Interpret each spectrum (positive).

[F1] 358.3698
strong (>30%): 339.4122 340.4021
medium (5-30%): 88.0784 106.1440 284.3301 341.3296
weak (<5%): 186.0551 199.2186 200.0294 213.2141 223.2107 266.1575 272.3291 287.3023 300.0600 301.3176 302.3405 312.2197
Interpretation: Best ion formula, uncertain: C22H48NO2+. Retention time: 677 s.

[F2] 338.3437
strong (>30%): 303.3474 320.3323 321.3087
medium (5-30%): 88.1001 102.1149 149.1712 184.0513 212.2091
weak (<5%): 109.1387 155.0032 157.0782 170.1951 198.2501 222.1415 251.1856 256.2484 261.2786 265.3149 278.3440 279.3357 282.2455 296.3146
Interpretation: Best ion formula, uncertain: C22H44NO+. A better scan would help confirm this. Much of the strong signal is not assigned to this ion. Retention time: 678 s.

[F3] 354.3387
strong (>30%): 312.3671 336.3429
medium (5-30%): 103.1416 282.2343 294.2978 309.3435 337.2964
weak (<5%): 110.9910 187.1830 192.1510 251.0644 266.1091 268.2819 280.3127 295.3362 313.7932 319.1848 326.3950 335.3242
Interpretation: Best ion formula, uncertain: C22H44NO2+. A better scan would help confirm this. Much of the strong signal is not assigned to this ion. Retention time: 681 s.

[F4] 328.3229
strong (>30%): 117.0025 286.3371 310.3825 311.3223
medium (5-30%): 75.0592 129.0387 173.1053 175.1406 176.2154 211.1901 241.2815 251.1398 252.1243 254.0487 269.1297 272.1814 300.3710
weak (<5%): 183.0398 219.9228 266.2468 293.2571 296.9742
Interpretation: Best ion formula, uncertain: C20H42NO2+. Much of the strong signal is not assigned to this ion. Retention time: 681 s.

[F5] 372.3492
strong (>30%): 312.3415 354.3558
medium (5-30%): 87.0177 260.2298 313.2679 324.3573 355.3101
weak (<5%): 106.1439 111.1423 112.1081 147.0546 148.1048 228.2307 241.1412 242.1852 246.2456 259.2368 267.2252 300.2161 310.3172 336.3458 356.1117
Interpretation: Best ion formula, uncertain: C22H46NO3+. Much of the strong signal is not assigned to this ion. Retention time: 683 s.

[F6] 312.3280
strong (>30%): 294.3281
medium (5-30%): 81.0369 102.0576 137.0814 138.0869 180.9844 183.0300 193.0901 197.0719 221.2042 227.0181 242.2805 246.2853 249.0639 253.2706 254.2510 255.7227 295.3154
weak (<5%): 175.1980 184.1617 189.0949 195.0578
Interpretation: Composition C20H42NO+; not identified further. A better scan would help confirm this. Much of the strong signal is not assigned to this ion. Retention time: 684 s.

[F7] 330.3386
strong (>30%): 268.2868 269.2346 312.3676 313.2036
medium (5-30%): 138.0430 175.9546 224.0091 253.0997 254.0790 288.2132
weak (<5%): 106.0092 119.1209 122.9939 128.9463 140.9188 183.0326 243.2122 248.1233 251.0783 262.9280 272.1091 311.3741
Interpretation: Best ion formula, uncertain: C20H44NO2+. Much of the strong signal is not assigned to this ion. Retention time: 685 s.

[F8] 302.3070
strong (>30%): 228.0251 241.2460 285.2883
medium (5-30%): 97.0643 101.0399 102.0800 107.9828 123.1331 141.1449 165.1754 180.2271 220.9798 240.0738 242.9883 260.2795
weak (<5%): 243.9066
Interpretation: Composition C18H40NO2+; not identified further. Much of the strong signal is not assigned to this ion. Retention time: 686 s.

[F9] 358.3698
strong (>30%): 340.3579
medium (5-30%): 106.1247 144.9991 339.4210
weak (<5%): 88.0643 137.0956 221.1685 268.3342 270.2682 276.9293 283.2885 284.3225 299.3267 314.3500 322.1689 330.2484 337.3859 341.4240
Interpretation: Composition C22H48NO2+; not identified further. Retention time: 687 s.

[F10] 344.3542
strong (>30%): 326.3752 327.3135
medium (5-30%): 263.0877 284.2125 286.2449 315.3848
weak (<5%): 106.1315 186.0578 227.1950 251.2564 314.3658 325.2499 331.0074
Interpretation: Best ion formula, uncertain: C21H46NO2+. A better scan would help confirm this. Much of the strong signal is not assigned to this ion. Retention time: 688 s.

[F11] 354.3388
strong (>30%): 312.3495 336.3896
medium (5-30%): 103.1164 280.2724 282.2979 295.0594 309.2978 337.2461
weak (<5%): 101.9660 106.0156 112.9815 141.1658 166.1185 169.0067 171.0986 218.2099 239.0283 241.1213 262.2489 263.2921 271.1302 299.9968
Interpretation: Best ion formula, uncertain: C22H44NO2+. Much of the strong signal is not assigned to this ion. Retention time: 690 s.

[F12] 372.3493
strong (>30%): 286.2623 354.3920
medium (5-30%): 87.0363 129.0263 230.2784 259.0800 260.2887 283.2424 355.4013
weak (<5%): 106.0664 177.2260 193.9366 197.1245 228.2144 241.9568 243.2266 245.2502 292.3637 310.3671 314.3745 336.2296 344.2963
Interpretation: Best ion formula, uncertain: C22H46NO3+. Much of the strong signal is not assigned to this ion. Retention time: 692 s.

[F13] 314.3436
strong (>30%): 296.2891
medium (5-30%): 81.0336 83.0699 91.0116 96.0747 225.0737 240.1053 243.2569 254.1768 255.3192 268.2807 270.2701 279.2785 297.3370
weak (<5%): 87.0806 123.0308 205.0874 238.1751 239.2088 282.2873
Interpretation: Best ion formula, uncertain: C20H44NO+. A better scan would help confirm this. Much of the strong signal is not assigned to this ion. Retention time: 693 s.

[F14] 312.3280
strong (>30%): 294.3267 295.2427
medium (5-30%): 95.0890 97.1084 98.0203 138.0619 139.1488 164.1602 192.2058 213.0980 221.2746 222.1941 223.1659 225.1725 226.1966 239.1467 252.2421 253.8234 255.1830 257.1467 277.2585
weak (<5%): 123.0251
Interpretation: Composition C20H42NO+; not identified further. A better scan would help confirm this. Much of the strong signal is not assigned to this ion. Retention time: 693 s.

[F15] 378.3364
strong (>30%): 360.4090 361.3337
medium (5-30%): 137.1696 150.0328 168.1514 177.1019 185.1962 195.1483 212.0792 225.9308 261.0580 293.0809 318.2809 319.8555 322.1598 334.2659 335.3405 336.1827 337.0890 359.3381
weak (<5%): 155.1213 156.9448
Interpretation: Best ion formula, uncertain: C22H45NNaO2+. This ion alone may not settle the call. Much of the strong signal is not assigned to this ion. Retention time: 696 s.

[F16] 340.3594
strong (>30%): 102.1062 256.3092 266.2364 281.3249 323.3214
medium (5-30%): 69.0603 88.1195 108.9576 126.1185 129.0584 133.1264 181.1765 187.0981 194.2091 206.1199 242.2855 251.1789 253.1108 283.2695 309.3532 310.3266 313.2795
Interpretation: Best ion formula, uncertain: C22H46NO+. A better scan would help confirm this. Much of the strong signal is not assigned to this ion. Retention time: 697 s.

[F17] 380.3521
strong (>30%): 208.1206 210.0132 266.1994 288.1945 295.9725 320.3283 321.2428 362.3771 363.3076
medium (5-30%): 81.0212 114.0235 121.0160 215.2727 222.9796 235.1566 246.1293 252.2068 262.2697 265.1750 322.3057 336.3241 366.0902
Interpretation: Best ion formula, uncertain: C22H47NNaO2+. This ion alone may not settle the call. Much of the strong signal is not assigned to this ion. Retention time: 698 s.

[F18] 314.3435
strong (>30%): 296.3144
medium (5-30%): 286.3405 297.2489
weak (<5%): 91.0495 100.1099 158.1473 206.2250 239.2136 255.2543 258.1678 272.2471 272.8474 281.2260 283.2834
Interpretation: Best ion formula, uncertain: C20H44NO+. A better scan would help confirm this. Much of the strong signal is not assigned to this ion. Retention time: 703 s.

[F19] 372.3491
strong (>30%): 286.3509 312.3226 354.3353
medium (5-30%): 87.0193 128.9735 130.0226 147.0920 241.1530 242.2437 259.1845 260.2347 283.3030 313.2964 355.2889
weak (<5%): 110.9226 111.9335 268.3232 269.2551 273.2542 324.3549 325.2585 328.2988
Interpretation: Best ion formula, uncertain: C22H46NO3+. Much of the strong signal is not assigned to this ion. Retention time: 703 s.

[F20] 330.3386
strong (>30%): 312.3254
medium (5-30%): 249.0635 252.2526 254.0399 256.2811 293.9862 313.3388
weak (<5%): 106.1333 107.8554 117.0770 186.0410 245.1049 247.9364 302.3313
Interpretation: Best ion formula, uncertain: C20H44NO2+. Retention time: 705 s.

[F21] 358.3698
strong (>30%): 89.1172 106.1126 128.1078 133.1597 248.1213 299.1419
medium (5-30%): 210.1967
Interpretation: Composition C22H48NO2+; not identified further. Retention time: 708 s.

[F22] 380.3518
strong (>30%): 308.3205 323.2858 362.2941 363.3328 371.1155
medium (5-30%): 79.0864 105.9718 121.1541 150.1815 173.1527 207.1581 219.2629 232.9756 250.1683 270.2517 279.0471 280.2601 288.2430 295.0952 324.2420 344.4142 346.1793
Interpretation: Best ion formula, uncertain: C22H47NNaO2+. This ion alone may not settle the call. Much of the strong signal is not assigned to this ion. Retention time: 708 s.

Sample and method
Sample origin: Homo sapiens
Mass spectrometer: LTQ Orbitrap Velos
Preparation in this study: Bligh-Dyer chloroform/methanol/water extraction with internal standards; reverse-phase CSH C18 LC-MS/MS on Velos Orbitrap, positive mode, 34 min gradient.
Strain: HEK293T
Material: cells
Time: 48 h
Treatment: viral protein orf7a plasmid
Study: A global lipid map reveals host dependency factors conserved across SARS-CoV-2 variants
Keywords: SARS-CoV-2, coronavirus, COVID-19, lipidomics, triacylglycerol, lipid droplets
